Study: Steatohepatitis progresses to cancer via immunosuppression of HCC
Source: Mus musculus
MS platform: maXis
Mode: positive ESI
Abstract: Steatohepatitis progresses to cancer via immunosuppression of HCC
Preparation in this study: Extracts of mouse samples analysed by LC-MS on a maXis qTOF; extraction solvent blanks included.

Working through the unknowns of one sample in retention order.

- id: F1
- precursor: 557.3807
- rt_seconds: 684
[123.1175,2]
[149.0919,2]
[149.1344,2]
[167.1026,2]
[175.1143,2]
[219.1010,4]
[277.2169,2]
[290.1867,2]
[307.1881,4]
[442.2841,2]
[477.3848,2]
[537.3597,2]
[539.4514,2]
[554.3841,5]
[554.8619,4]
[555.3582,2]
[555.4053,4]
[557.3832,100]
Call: Fragments with one fitting formula: 149.0919 C5H13N2O3+, 123.1175 C9H15+. No formula scored well. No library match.

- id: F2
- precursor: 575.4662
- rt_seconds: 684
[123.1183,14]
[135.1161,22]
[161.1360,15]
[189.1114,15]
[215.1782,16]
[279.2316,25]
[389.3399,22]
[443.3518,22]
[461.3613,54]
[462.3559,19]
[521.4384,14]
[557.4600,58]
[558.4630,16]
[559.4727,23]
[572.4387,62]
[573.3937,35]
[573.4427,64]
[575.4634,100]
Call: Fragments with one fitting formula: 135.1161 C10H15+. No formula scored well. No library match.

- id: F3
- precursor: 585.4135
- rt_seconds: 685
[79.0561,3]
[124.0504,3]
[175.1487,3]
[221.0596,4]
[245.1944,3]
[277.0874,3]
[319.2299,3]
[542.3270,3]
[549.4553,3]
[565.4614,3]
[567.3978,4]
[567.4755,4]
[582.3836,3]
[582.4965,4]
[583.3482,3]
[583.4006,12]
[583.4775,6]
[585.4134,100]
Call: Tentative composition C36H57O6+. This scan alone may not settle the call.

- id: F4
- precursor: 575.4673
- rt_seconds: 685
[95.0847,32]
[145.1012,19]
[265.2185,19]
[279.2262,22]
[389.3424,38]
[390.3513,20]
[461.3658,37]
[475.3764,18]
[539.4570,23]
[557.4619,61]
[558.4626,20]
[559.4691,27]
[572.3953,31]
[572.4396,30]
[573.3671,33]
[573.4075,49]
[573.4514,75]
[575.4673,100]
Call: Tentative composition C36H63O5+.

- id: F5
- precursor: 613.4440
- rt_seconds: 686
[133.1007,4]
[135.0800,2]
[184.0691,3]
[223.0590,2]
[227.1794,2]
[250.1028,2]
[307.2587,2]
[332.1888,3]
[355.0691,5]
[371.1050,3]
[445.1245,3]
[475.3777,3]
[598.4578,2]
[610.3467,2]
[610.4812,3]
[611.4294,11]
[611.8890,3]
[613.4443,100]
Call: Tentative composition C36H62NaO6+.

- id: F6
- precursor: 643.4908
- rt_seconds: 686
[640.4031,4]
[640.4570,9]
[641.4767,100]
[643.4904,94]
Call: Tentative composition C38H68NaO6+. This scan alone may not settle the call.

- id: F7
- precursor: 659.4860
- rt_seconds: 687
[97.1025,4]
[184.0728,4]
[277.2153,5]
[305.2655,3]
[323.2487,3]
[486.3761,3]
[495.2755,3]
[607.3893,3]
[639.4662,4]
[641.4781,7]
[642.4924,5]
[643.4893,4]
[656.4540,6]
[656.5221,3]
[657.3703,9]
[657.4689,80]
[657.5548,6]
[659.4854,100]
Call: Tentative composition C40H67O7+. This scan alone may not settle the call.

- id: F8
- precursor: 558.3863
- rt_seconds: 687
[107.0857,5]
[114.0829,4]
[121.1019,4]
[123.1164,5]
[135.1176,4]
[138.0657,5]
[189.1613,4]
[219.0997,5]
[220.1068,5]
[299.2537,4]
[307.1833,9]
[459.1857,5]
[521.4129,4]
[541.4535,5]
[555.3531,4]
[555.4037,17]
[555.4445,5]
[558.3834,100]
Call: Fragments with one fitting formula: 138.0657 C6H8N3O+, 123.1164 C9H15+, 107.0857 C8H11+. No formula scored well. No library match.

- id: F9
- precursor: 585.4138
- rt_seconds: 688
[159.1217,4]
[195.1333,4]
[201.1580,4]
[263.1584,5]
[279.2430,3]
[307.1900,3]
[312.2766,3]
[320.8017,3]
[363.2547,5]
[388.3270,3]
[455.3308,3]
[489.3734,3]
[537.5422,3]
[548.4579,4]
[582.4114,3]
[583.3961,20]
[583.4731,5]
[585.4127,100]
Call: Tentative composition C36H57O6+. This scan alone may not settle the call.

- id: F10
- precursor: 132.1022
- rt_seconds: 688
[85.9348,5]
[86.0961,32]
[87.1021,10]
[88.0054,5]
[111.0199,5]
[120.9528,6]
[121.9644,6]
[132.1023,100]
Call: Neutral losses: CH2O2 to 86.0961. Ion formula C6H14NO2+; adduct and structure open. This scan alone may not settle the call.

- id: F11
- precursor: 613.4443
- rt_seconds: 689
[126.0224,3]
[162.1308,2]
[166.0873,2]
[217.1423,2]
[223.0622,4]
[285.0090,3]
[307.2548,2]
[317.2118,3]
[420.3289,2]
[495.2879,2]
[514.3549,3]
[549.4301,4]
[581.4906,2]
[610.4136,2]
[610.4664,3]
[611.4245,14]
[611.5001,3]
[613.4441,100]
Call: Neutral losses: CH2O2 + H2O to 549.4301. No formula scored well. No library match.

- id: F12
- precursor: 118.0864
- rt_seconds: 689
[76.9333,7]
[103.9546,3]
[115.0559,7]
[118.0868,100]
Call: Ion formula C5H12NO2+; adduct and structure open.

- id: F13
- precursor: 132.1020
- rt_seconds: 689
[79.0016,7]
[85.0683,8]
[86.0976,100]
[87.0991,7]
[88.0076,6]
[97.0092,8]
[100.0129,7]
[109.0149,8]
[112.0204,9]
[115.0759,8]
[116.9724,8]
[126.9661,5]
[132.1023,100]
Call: Neutral losses: CH2O2 to 86.0976. Ion formula C6H14NO2+; adduct and structure open. This scan alone may not settle the call.

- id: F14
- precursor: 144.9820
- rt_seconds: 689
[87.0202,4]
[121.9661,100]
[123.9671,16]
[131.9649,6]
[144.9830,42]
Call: Likely inorganic or metal-containing ion. (p = 0.80)

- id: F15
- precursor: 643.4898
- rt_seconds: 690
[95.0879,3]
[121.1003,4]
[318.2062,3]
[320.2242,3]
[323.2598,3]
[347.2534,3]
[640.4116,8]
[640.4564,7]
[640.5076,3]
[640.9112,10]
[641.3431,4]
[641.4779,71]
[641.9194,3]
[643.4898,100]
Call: Tentative composition C38H68NaO6+. This scan alone may not settle the call.

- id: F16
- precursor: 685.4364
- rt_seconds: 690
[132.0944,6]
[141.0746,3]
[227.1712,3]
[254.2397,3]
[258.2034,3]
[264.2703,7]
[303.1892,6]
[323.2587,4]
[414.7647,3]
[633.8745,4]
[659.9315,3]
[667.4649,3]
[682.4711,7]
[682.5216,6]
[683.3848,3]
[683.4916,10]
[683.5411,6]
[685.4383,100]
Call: Ion formula C42H63NaO4P+; adduct and structure open. This ion alone may not settle the call.

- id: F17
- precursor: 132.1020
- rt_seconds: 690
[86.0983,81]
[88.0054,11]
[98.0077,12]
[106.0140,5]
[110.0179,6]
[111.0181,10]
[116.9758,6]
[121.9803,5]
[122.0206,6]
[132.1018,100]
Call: Ion formula C6H14NO2+; adduct and structure open. This scan alone may not settle the call.

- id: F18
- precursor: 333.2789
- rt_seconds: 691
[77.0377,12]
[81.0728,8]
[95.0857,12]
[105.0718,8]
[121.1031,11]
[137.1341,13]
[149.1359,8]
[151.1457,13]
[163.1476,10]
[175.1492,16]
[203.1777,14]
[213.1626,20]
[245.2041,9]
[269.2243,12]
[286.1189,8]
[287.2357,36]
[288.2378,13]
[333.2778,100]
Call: Tentative composition C22H37O2+.

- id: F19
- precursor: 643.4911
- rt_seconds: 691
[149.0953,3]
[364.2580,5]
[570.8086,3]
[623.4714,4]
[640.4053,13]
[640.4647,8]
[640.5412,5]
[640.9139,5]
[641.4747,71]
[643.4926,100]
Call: Tentative composition C38H68NaO6+.

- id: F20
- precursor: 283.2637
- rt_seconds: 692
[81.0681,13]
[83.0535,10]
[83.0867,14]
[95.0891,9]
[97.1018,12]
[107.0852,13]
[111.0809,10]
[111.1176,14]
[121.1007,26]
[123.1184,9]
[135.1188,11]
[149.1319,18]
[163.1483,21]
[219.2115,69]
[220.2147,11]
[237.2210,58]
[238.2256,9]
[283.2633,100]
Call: Neutral losses: C2H6O to 237.2210. C18H35O2+; most likely C18H34O2 as [M+H]+. No structure assigned. (p = 0.83)

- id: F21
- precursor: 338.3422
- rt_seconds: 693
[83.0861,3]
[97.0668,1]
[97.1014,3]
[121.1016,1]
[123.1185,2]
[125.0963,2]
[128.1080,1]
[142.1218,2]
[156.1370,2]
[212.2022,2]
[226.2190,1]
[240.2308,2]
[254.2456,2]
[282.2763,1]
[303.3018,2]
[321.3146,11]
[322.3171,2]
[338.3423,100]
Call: C22H44NO+; most likely C22H43NO as [M+H]+. No structure assigned. This scan alone may not settle the call. (p = 0.76)

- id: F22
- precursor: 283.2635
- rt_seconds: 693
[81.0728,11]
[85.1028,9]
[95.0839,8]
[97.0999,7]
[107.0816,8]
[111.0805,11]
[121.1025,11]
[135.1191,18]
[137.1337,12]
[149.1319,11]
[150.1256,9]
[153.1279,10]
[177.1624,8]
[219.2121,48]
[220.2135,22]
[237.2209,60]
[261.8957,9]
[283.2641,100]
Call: Neutral losses: C2H6O to 237.2209. Ion formula C18H35O2+; adduct and structure open. This scan alone may not settle the call.

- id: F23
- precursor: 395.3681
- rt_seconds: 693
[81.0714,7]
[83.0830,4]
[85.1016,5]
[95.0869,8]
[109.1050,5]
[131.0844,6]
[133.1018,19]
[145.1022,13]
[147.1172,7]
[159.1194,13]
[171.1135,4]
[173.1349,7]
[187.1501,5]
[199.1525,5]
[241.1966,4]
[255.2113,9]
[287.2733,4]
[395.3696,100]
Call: Tentative composition C29H47+. This scan alone may not settle the call.

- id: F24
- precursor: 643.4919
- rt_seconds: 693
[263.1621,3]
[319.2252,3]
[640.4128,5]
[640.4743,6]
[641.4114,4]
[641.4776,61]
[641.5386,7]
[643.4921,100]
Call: Tentative composition C38H68NaO6+. This scan alone may not settle the call.

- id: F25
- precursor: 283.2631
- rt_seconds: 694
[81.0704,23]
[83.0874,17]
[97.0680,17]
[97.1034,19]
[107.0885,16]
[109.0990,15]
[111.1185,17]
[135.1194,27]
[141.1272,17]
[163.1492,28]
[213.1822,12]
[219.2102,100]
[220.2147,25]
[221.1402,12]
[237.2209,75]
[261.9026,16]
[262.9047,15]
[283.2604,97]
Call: Neutral losses: C2H6O to 237.2209. Fragments with one fitting formula: 81.0704 C6H9+. Tentative formulas, best first: C18H35O2+ (score 0.38, explains 33%). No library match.
